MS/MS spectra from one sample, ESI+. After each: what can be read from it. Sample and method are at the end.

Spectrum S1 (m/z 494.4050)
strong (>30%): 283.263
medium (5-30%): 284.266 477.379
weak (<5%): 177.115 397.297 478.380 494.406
Ion formula C26H56NO7+; adduct and structure open. Much of the strong signal is not assigned to this ion. RT = 455 s

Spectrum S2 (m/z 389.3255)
strong (>30%): 283.264 [C18H35O2+]
medium (5-30%): 167.034 181.144 197.080 284.267 349.174 387.195 387.242
weak (<5%): 89.059 255.230 333.134 337.305
Likely 2-[2-(2-hydroxyethoxy)ethoxy]ethyl hexadecanoate, CCCCCCCCCCCCCCCC(=O)OCCOCCOCCO or a close isomer (C22H44O5, [M+H]+). Likely class: Fatty Acyls. RT = 458 s.
Ranked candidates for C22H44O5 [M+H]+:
  2-[2-(2-hydroxyethoxy)ethoxy]ethyl hexadecanoate, CCCCCCCCCCCCCCCC(=O)OCCOCCOCCO, p=75%
  other, p=25%

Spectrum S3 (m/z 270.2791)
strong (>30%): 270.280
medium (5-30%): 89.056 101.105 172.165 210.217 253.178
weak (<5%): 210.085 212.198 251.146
Ion formula C17H36NO+; adduct and structure open. This scan alone may not settle the call. RT = 486 s

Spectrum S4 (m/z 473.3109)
strong (>30%): 311.295 [C20H39O2+] 473.309 [precursor]
medium (5-30%): 89.059 [C4H9O2+] 98.978 133.084 177.111 311.208 [C14H31O7+] 312.296 471.326
weak (<5%): 81.072 123.118 131.066 136.089 149.135 175.136 219.113 311.233 470.307
Best ion formula, uncertain: C25H45O8+. This scan alone may not settle the call. RT = 476 s

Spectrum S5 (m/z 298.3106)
strong (>30%): 256.262 [C16H34NO+ (C3H6 lost)] 298.312 [precursor]
medium (5-30%): 257.266
weak (<5%): 85.103 95.085 96.086 111.111 141.126 204.877 238.234 240.232 258.273
Ion C19H40NO+, likely [M+H]+ of C19H39NO; structure open. Likely class: Fatty Acyls. RT = 475 s.
Ranked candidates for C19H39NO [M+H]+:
  Hexadecanoic acid propylamide, CCCCCCCCCCCCCCCC(=O)NCCC, p=15%
  Palmitoylisopropylamide, CCCCCCCCCCCCCCCC(=O)NC(C)C, p=9%
  other, p=76%

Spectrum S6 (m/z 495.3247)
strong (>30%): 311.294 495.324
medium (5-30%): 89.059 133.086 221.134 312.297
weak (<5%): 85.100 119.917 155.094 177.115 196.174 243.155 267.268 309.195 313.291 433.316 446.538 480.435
By mass alone: 133.086 C6H13O3+, 89.059 C4H9O2+. Formula: undetermined. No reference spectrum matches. RT = 474 s

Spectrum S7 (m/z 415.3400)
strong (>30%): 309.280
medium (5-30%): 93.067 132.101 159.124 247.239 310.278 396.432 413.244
Ion formula C24H47O5+; adduct and structure open. This scan alone may not settle the call. RT = 463 s

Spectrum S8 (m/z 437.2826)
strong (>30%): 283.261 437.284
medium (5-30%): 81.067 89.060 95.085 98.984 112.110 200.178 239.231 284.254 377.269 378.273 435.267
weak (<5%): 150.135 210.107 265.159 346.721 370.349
By mass alone: 95.085 C7H11+, 89.060 C4H9O2+. Formula: undetermined. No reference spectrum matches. RT = 444 s

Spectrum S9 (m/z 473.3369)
strong (>30%): 311.295 [C20H39O2+]
medium (5-30%): 89.058 117.091 [C6H13O2+] 133.087 312.297 419.232 471.333
weak (<5%): 83.085 [C6H11+] 85.100 87.045 88.050 123.117 [C9H15+] 127.142 175.134 197.025 221.140 397.260 426.463
Tentatively Phylloquinone, CC(=CCC1=C(C)C(=O)c2ccccc2C1=O)CCCC(C)CCCC(C)CCCC(C)C or a related isomer (C31H46O2, [M+Na]+). This scan alone may not settle the call. RT = 475 s.
Ranked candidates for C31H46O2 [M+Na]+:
  Phylloquinone, CC(=CCC1=C(C)C(=O)c2ccccc2C1=O)CCCC(C)CCCC(C)CCCC(C)C, p=51%
  other, p=49%

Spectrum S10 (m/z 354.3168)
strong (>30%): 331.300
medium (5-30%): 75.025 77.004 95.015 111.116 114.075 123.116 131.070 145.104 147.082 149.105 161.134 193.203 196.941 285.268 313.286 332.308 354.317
By mass alone: 131.070 C6H11O3+, 123.116 C9H15+, 111.116 C8H15+. Formula: undetermined. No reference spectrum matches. RT = 452 s

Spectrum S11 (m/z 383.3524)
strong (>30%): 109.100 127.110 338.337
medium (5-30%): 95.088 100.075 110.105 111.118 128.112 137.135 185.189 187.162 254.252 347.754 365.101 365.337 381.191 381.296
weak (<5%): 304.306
Ion formula C24H47O3+; adduct and structure open. This scan alone may not settle the call. RT = 468 s

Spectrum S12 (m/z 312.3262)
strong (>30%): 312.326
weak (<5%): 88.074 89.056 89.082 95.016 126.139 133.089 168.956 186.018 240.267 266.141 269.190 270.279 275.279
Ion formula C20H42NO+; adduct and structure open. This scan alone may not settle the call. RT = 483 s

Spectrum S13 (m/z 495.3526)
strong (>30%): 311.294 [C20H39O2+] 312.295
medium (5-30%): 87.046 89.060 133.087 177.110 199.122 [C13H15N2+] 221.134 313.307
weak (<5%): 97.099 102.059 155.099 159.102 171.140 202.082 283.171 327.197 327.219
Best ion formula, uncertain: C24H52N2O6P+. This scan alone may not settle the call. RT = 473 s

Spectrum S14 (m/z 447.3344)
strong (>30%): 283.263 [C18H35O2+]
medium (5-30%): 107.081 136.075 143.011 183.168 183.185 193.070 [C7H13O6+] 239.150 [C10H23O6+] 243.028 258.118 284.269 286.342 309.271 399.234 426.313 445.234 445.397
weak (<5%): 283.208
Best ion formula, uncertain: C24H47O7+. This scan alone may not settle the call. RT = 451 s.
Ranked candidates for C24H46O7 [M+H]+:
  CCCCCCCCCCCCCCCC(=O)OCCOCC(O)C1OCC(O)C1O, p=11%
  2-[2-[2-(2-hexadecanoyloxyethoxy)ethoxy]ethoxy]acetic acid, CCCCCCCCCCCCCCCC(=O)OCCOCCOCCOCC(=O)O, p=5%
  CCCCCCC(O)CCCCCCCCCCC(=O)OC(CO)C1OCC(O)C1O, p=3%
  other, p=81%

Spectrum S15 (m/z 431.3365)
strong (>30%): 311.294 [C20H39O2+]
medium (5-30%): 119.074 194.997 285.189 312.295 337.327 414.252 429.285
weak (<5%): 81.066 103.039 [C4H7O3+] 172.012 213.003 247.007 415.196
Best ion formula, uncertain: C24H47O6+. This scan alone may not settle the call. RT = 482 s

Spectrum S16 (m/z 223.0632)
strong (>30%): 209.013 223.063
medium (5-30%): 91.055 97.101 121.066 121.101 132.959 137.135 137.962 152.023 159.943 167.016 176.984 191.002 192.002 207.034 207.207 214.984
Reads as siloxane background ion. This scan alone may not settle the call. RT = 488 s

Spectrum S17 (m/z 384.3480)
strong (>30%): 338.341 [C22H44NO+ (CH2O2 lost)]
medium (5-30%): 80.061 93.076 95.085 [C7H11+] 97.101 [C7H13+] 100.065 128.106 [C7H14NO+] 212.208 303.304 [C22H39+ (CH7NO3 lost)] 321.311 339.347
weak (<5%): 115.090 121.100 [C9H13+] 149.134 163.150 198.186 [C12H24NO+] 254.265 309.237
Ion C23H46NO3+, likely [M+H]+ of C23H45NO3; structure open. RT = 461 s

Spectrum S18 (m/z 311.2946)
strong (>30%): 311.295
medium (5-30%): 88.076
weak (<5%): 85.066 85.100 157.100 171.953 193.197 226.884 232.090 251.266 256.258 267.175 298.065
Ion formula C20H39O2+; adduct and structure open. This scan alone may not settle the call. RT = 481 s

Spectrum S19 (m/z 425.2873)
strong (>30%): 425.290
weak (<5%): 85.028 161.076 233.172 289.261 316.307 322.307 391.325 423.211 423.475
Best ion formula, uncertain: C22H42NaO6+. This scan alone may not settle the call. RT = 449 s

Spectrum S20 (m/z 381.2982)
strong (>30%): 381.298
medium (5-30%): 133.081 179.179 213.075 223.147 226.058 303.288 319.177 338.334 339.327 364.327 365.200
Ion formula C21H42NaO4+; adduct and structure open. Another ion of the same compound would help confirm this. RT = 466 s

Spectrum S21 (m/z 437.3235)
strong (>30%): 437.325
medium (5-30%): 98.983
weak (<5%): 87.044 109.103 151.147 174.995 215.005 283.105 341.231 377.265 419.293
Best ion formula, uncertain: C24H46NaO5+. Another ion of the same compound would help confirm this. RT = 464 s

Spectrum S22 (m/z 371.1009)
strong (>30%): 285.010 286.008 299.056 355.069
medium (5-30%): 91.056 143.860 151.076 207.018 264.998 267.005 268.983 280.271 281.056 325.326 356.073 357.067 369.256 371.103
Reads as siloxane background ion. RT = 488 s

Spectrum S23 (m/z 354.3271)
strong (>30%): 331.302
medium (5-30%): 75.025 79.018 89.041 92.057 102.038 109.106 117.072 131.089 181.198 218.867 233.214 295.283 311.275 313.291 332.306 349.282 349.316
By mass alone: 79.018 C5H3O+. Formula: undetermined. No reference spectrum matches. RT = 470 s

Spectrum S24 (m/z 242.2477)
strong (>30%): 85.100 [C6H13+] 242.245 [precursor]
medium (5-30%): 87.109 127.148 [C9H19+] 138.106 173.966 201.894 222.894 224.233
Best ion formula, uncertain: C15H32NO+. RT = 453 s

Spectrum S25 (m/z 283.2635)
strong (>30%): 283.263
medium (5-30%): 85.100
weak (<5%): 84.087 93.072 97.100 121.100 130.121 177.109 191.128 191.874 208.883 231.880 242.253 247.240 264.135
Ion formula C18H35O2+; adduct and structure open. Possibly formed in the source. RT = 450 s

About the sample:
Organism: Homo sapiens
Mass spectrometer: maXis impact HD
This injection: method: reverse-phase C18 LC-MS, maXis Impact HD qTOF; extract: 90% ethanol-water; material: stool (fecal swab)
Data set: American Gut Phase 1 - Metabolomics
Tags: human, stool, fecal, metabolome
